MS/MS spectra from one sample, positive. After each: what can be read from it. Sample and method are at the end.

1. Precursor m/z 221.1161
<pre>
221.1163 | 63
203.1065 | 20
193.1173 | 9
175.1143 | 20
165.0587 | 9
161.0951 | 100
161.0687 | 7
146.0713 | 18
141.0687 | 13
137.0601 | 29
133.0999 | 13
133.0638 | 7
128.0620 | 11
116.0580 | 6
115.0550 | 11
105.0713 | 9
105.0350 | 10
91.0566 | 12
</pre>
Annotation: Likely formula C13H16O3 ([M+H]+, ion C13H17O3+). Retention time: 1.0 min.
Annotated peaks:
115.0550 = C9H7+
133.0638 = C9H9O+
133.0999 = C10H13+
137.0601 = C8H9O2+
141.0687 = C11H9+
161.0951 = C11H13O+
203.1065 = C13H15O2+
221.1163 = precursor

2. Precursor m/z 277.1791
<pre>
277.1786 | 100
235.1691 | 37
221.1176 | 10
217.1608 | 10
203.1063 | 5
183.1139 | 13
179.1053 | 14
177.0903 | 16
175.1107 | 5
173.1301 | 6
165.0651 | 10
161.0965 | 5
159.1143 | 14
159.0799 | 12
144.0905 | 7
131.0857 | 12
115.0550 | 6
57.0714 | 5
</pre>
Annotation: Tentative composition C17H25O3+. Retention time: 1.0 min.
Annotated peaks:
115.0550 = C9H7+
131.0857 = C10H11+
159.0799 = C11H11O+
161.0965 = C11H13O+
175.1107 = C12H15O+
177.0903 = C11H13O2+
179.1053 = C11H15O2+
203.1063 = C13H15O2+
221.1176 = C13H17O3+
235.1691 = C15H23O2+
277.1786 = precursor

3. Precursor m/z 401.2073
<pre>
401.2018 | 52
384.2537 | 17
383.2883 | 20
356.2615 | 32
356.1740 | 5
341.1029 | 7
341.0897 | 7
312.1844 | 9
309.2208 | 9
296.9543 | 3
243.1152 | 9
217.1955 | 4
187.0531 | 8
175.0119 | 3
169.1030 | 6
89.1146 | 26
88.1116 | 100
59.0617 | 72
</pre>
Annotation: By mass alone: 88.1116 C5H14N+, 59.0617 C2H7N2+. Retention time: 1.0 min.

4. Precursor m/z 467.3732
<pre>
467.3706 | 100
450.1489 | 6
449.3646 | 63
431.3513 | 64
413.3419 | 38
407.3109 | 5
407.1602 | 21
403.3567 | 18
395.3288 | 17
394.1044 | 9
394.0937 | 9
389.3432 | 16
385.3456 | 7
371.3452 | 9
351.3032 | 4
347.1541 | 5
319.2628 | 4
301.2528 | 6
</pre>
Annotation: Tentative composition C28H51O5+. A better scan would help confirm this. Retention time: 1.0 min.
Annotated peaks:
319.2628 = C21H35O2+
351.3032 = C26H39+
385.3456 = C27H45O+
389.3432 = C26H45O2+
395.3288 = C28H43O+
403.3567 = C27H47O2+
407.3109 = C25H43O4+
413.3419 = C28H45O2+
431.3513 = C28H47O3+
449.3646 = C28H49O4+
467.3706 = precursor

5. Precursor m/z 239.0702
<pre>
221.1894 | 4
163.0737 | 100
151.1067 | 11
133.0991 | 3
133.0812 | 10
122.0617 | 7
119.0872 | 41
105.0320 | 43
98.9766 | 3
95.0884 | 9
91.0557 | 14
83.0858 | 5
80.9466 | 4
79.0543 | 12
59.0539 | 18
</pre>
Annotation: The ion is C15H11O3+. A better scan would help confirm this. Retention time: 1.1 min.

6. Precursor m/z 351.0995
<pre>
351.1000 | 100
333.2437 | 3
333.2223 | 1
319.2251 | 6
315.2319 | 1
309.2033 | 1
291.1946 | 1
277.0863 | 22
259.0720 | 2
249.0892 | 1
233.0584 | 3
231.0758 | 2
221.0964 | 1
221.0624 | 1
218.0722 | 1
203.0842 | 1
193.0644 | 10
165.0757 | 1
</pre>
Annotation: Candidate ion formulas, none certain: C19H15N2O5+ 0.11. Retention time: 1.1 min.

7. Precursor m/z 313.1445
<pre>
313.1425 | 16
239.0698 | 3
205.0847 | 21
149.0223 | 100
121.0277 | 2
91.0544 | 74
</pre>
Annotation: Likely Benzyl butyl phthalate, CCCCOC(=O)c1ccccc1C(=O)OCc1ccccc1 or a close isomer (C19H20O4, [M+H]+). Likely class: Benzene and substituted derivatives. Retention time: 1.1 min.
Annotated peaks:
91.0544 = C7H7+
149.0223 = C8H5O3+
205.0847 = C12H13O3+
313.1425 = precursor
Candidates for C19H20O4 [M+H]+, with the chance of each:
Benzyl butyl phthalate, CCCCOC(=O)c1ccccc1C(=O)OCc1ccccc1 0.45
none of these 0.55

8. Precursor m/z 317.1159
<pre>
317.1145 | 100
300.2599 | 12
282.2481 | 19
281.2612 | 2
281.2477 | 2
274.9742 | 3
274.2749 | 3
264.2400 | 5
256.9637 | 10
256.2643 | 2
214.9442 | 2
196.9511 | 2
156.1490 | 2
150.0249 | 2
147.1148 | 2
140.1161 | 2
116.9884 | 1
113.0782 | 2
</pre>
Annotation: Unassigned. Retention time: 1.1 min.

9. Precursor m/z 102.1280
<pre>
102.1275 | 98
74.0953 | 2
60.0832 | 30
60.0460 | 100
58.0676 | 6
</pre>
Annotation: Tentative composition C6H16N+. Retention time: 1.1 min.

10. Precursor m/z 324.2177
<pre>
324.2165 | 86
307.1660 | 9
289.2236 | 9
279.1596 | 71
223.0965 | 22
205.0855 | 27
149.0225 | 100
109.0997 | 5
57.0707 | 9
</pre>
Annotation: Mass differences fit C2H7N to 279.1596. Candidate ion formulas, none certain: C18H30NO4+ 0.74. If C18H30NO4+: assigned ions: 279.1596 C16H23O4+, 223.0965 C12H15O4+, 149.0225 C8H5O3+, 109.0997 C8H13+, 57.0707 C4H9+. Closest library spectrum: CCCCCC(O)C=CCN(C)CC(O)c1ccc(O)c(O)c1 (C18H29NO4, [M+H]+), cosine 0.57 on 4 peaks; too weak to name it. Retention time: 1.1 min.

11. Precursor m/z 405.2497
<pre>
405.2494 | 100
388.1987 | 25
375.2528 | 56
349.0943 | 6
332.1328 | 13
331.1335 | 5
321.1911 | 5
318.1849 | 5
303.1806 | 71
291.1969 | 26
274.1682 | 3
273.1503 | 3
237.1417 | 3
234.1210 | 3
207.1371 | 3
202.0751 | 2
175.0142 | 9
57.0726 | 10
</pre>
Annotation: Likely formula C21H32N4O4 ([M+H]+, ion C21H33N4O4+). Likely class: Benzene and substituted derivatives. Retention time: 1.3 min.
Annotated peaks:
207.1371 = C13H19O2+
291.1969 = C18H27O3+
303.1806 = C16H23N4O2+
321.1911 = C16H25N4O3+
405.2494 = precursor
Candidates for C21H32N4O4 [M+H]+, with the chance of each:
CC(C)(C)C(=O)Nc1cc(NC(=O)C(C)(C)C)c(NC(=O)C(C)(C)C)cc1N=O (in silico) 0.11
CC(C)(C)C(=O)Nc1cc(NC(=O)C(C)(C)C)c(N=O)c(NC(=O)C(C)(C)C)c1 (in silico) 0.08
none of these 0.81

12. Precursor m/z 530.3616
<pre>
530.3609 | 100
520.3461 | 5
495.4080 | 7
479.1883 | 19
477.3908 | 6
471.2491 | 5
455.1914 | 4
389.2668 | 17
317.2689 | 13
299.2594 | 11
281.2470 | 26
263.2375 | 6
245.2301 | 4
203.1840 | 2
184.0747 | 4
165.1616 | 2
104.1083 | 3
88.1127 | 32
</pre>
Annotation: By mass alone: 104.1083 C5H14NO+, 88.1127 C5H14N+. Retention time: 1.3 min.

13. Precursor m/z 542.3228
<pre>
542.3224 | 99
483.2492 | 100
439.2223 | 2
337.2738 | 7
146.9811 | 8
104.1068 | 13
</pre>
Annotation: Likely formula C26H50NO7P ([M+Na]+, ion C26H50NNaO7P+). Likely class: Glycerophospholipids. Retention time: 1.3 min.
Annotated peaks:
104.1068 = C5H14NO+
146.9811 = C2H5NaO4P+
483.2492 = C23H41NaO7P+
542.3224 = precursor

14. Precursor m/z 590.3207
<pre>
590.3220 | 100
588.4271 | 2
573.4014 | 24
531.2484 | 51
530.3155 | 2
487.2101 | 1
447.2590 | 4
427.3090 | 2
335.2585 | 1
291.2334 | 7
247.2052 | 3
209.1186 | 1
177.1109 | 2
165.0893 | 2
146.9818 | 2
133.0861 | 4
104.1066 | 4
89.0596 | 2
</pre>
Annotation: Probably LPC 22:6, C30H50NO7P, as [M+Na]+. Retention time: 1.4 min.
Annotated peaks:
104.1066 = C5H14NO+
146.9818 = C2H5NaO4P+
247.2052 = C17H27O+
291.2334 = C19H31O2+
531.2484 = C27H41NaO7P+
590.3220 = precursor

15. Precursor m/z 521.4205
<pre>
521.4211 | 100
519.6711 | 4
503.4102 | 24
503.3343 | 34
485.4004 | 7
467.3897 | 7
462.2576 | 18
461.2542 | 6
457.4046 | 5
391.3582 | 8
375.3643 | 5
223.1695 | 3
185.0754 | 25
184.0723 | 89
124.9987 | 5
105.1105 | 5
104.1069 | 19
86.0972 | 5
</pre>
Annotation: By mass alone: 104.1069 C5H14NO+, 86.0972 C5H12N+. Commonly read as 104.1069 (choline), though other structures fit. Retention time: 1.5 min.

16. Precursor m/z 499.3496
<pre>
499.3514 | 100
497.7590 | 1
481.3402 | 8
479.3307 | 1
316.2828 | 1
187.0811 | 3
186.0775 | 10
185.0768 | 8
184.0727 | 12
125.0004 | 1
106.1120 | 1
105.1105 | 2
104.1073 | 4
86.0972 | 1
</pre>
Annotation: By mass alone: 104.1073 C5H14NO+, 86.0972 C5H12N+. Commonly read as 104.1073 (choline), though other structures fit. Candidate ion formulas, none certain: C28H48N2NaO4+ 0.08. Retention time: 1.6 min.

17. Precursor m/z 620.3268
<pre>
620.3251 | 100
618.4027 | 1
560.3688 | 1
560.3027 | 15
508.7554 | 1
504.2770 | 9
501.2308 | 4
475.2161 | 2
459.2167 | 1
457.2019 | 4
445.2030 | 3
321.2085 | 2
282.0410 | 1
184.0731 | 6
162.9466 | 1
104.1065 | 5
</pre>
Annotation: Mass differences fit C2H4O2 to 560.3027. By mass alone: 104.1065 C5H14NO+. Commonly read as 104.1065 (choline), though other structures fit. Candidate ion formulas, none certain: C36H46NO8+ 0.08. Retention time: 1.8 min.

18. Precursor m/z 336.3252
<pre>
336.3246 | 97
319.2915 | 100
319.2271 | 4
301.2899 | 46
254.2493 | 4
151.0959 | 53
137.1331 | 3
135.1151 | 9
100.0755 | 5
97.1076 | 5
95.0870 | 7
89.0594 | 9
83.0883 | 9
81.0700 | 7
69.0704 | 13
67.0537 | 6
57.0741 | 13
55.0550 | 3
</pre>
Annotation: Tentative composition C22H42NO+. A better scan would help confirm this. Retention time: 1.8 min.

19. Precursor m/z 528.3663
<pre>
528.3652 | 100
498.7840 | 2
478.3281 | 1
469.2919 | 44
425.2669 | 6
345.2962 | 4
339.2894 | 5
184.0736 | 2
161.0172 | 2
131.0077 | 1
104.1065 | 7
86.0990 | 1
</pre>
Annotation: Mass differences fit C3H9N to 469.2919. By mass alone: 104.1065 C5H14NO+. Retention time: 1.8 min.

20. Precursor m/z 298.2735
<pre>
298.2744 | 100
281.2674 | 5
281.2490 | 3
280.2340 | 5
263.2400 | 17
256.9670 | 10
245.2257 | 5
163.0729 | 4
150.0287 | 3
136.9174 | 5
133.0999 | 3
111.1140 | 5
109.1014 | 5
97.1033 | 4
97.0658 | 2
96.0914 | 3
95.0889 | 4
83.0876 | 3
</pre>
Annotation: The ion is C18H36NO2+. A better scan would help confirm this. Retention time: 1.9 min.

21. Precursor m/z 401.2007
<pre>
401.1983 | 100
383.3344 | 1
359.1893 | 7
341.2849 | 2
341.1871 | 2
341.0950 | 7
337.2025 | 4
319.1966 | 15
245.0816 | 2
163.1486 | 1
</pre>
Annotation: Mass differences fit C2H2O to 359.1893. By mass alone: 163.1486 C12H19+. Retention time: 1.9 min.

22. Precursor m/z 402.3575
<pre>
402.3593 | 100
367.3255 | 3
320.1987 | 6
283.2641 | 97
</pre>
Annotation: Tentative composition C23H48NO4+. A better scan would help confirm this. Retention time: 1.9 min.
Annotated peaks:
283.2641 = C18H35O2+
402.3593 = precursor

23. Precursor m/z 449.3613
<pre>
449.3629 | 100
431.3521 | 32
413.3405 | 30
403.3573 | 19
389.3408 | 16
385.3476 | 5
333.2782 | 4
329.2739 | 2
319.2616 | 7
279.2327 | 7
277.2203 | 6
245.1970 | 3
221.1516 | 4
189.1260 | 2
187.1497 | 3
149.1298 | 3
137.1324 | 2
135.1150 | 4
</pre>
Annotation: Tentative composition C28H49O4+. Another ion of the same compound would help confirm this. Retention time: 1.9 min.
Annotated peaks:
135.1150 = C10H15+
137.1324 = C10H17+
189.1260 = C13H17O+
221.1516 = C14H21O2+
279.2327 = C18H31O2+
319.2616 = C21H35O2+
333.2782 = C22H37O2+
385.3476 = C27H45O+
389.3408 = C26H45O2+
403.3573 = C27H47O2+
413.3405 = C28H45O2+
431.3521 = C28H47O3+
449.3629 = precursor

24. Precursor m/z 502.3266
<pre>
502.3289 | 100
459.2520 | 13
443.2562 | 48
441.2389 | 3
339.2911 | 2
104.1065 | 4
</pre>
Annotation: Probably LPC O-16:1, C24H50NO6P, as [M+Na]+. Retention time: 1.9 min.
Annotated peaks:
104.1065 = C5H14NO+
339.2911 = C21H39O3+
443.2562 = C21H41NaO6P+
502.3289 = precursor

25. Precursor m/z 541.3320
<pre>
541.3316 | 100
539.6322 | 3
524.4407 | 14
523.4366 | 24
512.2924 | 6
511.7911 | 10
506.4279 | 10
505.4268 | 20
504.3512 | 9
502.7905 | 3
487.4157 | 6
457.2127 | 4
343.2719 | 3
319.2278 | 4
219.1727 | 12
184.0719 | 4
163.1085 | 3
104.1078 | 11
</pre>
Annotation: By mass alone: 104.1078 C5H14NO+. Commonly read as 104.1078 (choline), though other structures fit. Retention time: 1.9 min.

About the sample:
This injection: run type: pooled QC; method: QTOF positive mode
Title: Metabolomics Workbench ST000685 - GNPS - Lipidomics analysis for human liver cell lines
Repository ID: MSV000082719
